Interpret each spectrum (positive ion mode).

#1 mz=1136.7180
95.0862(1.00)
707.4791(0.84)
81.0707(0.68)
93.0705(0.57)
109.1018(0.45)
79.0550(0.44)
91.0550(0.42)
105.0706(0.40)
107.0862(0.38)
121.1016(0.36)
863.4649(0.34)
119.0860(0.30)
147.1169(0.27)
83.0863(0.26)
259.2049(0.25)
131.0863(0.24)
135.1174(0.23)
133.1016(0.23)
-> Low-mass fragments fit 135.1174 C10H15+, 133.1016 C10H13+, 131.0863 C10H11+, 121.1016 C9H13+, 119.0860 C9H11+, 109.1018 C8H13+, 107.0862 C8H11+, 105.0706 C8H9+, 95.0862 C7H11+, 93.0705 C7H9+, 91.0550 C7H7+, 83.0863 C6H11+, 81.0707 C6H9+, 79.0550 C6H7+. Possible markers: 91.0550 (benzyl or tropylium). Formula: undetermined. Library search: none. It comes off at 14.3 min.

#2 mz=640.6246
640.6250(1.00) [C40H82NO4+ (precursor)]
311.2950(0.55) [C20H39O2+]
356.3528(0.43) [C22H46NO2+]
283.2631(0.11) [C18H35O2+]
91.9330(0.10)
384.3850(0.07) [C24H50NO2+]
70.0658(0.06) [C4H8N+]
146.1179(0.06) [C7H16NO2+]
312.2986(0.05)
132.1023(0.05) [C6H14NO2+]
71.0863(0.05) [C5H11+]
59.0612(0.05)
57.0708(0.04) [C4H9+]
357.3570(0.04)
312.3295(0.02) [C20H42NO+]
-> Ion formula probably C40H82NO4+. Confidence 0.79. It comes off at 14.3 min.

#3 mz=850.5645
184.0737(1.00)
367.3366(0.24)
86.0971(0.21) [C5H12N+]
385.3470(0.21)
403.3125(0.13)
381.1960(0.12)
95.0862(0.12) [C7H11+]
125.0003(0.11)
81.0707(0.11) [C6H9+]
159.1172(0.10) [C12H15+]
277.2169(0.09)
69.0706(0.07) [C5H9+]
109.1017(0.06) [C8H13+]
133.1015(0.06) [C10H13+]
413.2235(0.06)
93.0704(0.05) [C7H9+]
107.0860(0.05) [C8H11+]
97.1019(0.05) [C7H13+]
-> Ion formula probably C45H82NNaO10P+. This ion alone may not settle the call. Confidence 0.72. It comes off at 14.3 min.

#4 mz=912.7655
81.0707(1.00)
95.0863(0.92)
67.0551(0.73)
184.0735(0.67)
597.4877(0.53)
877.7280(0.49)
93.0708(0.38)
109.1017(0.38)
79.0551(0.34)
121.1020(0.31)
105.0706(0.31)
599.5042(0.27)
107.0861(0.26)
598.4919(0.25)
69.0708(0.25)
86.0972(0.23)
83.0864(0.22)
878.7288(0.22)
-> Neutral losses: H2O + NH3 to 877.7280. Low-mass fragments fit 121.1020 C9H13+, 109.1017 C8H13+, 107.0861 C8H11+, 105.0706 C8H9+, 95.0863 C7H11+, 93.0708 C7H9+, 86.0972 C5H12N+, 83.0864 C6H11+, 81.0707 C6H9+, 79.0551 C6H7+, 69.0708 C5H9+, 67.0551 C5H7+. Formula: undetermined. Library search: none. It comes off at 14.3 min.

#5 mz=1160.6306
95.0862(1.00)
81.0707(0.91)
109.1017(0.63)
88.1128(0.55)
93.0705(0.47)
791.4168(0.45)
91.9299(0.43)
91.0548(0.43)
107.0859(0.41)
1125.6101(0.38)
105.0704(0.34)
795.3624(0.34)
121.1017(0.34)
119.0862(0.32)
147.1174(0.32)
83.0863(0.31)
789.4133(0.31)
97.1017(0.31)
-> Low-mass fragments fit 147.1174 C11H15+, 121.1017 C9H13+, 119.0862 C9H11+, 109.1017 C8H13+, 107.0859 C8H11+, 105.0704 C8H9+, 97.1017 C7H13+, 95.0862 C7H11+, 93.0705 C7H9+, 91.0548 C7H7+, 88.1128 C5H14N+, 83.0863 C6H11+, 81.0707 C6H9+. Possible markers: 91.0548 (benzyl or tropylium). Formula: undetermined. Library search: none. It comes off at 14.3 min.

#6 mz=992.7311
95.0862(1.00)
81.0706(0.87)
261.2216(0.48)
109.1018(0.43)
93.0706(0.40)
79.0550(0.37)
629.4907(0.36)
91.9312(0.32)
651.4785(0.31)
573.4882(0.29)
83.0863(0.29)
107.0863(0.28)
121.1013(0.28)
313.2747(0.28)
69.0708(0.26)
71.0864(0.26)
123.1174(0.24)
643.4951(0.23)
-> Low-mass fragments fit 123.1174 C9H15+, 109.1018 C8H13+, 107.0863 C8H11+, 95.0862 C7H11+, 93.0706 C7H9+, 83.0863 C6H11+, 81.0706 C6H9+, 79.0550 C6H7+, 71.0864 C5H11+, 69.0708 C5H9+. Formula: undetermined. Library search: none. It comes off at 14.3 min.

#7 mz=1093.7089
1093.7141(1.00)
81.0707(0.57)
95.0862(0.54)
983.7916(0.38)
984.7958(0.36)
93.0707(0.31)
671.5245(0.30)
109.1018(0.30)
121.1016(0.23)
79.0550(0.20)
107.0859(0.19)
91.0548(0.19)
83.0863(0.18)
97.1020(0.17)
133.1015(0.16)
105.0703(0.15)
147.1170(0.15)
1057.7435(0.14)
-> Neutral losses: HCl to 1057.7435. Low-mass fragments fit 133.1015 C10H13+, 121.1016 C9H13+, 109.1018 C8H13+, 107.0859 C8H11+, 105.0703 C8H9+, 97.1020 C7H13+, 95.0862 C7H11+, 93.0707 C7H9+, 91.0548 C7H7+, 83.0863 C6H11+, 81.0707 C6H9+, 79.0550 C6H7+. Possible markers: 91.0548 (benzyl or tropylium). Formula: undetermined. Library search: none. It comes off at 14.3 min.

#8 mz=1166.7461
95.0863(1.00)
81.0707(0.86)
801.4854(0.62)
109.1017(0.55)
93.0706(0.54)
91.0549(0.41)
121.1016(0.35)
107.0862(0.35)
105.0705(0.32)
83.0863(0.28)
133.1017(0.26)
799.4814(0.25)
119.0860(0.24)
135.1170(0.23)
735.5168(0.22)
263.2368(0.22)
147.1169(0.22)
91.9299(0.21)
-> Low-mass fragments fit 133.1017 C10H13+, 121.1016 C9H13+, 119.0860 C9H11+, 109.1017 C8H13+, 107.0862 C8H11+, 105.0705 C8H9+, 95.0863 C7H11+, 93.0706 C7H9+, 91.0549 C7H7+, 83.0863 C6H11+, 81.0707 C6H9+. Possible markers: 91.0549 (benzyl or tropylium). Formula: undetermined. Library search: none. It comes off at 14.3 min.

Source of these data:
Species: Homo sapiens
MS platform: Q-Exactive
Preparation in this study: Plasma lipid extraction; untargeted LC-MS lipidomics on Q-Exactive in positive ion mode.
Method: positive mode LC-MS, Q-Exactive
Clinical group: early-stage lung cancer
Material: plasma
Project: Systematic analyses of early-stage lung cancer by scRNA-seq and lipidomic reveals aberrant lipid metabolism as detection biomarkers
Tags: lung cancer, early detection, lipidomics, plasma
